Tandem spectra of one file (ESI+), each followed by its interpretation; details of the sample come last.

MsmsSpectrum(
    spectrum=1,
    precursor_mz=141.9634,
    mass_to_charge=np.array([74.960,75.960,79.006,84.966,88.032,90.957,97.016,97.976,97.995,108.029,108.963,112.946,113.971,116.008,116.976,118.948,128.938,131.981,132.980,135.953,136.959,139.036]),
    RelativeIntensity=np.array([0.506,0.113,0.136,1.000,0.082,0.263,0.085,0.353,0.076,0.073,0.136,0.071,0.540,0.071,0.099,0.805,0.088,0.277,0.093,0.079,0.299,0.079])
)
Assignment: Likely inorganic or metal-containing ion. Confidence 0.80. It comes off at 596 s.

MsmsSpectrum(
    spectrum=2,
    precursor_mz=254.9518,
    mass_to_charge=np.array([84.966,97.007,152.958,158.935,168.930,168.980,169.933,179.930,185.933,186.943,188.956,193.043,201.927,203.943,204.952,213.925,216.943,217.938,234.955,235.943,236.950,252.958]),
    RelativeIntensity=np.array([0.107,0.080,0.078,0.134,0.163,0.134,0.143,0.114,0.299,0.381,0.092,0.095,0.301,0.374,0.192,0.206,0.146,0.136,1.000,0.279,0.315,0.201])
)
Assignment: Likely inorganic or metal-containing ion. This scan alone may not settle the call. Confidence 0.78. It comes off at 630 s.

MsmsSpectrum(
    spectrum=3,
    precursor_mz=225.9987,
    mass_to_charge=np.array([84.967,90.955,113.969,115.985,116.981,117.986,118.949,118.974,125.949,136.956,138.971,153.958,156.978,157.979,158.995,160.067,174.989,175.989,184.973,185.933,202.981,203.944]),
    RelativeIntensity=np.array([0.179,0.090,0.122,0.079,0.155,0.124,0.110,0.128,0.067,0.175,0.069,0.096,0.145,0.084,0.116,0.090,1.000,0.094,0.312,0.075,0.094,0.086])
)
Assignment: Ranked ion formulas (unconfirmed): C9H8NO2S2+ (43% of fragment height). It comes off at 630 s.

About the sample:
Organism or sample type: Mus musculus
MS platform: impact
Run details: treatment: Leishmania major infection; material: ear tissue, lesion-adjacent edge or matched edge; extract: organic (dichloromethane:methanol 3:1); time: 8 weeks post-infection
Data set: Leishmania major ear infection Apr 2017
MassIVE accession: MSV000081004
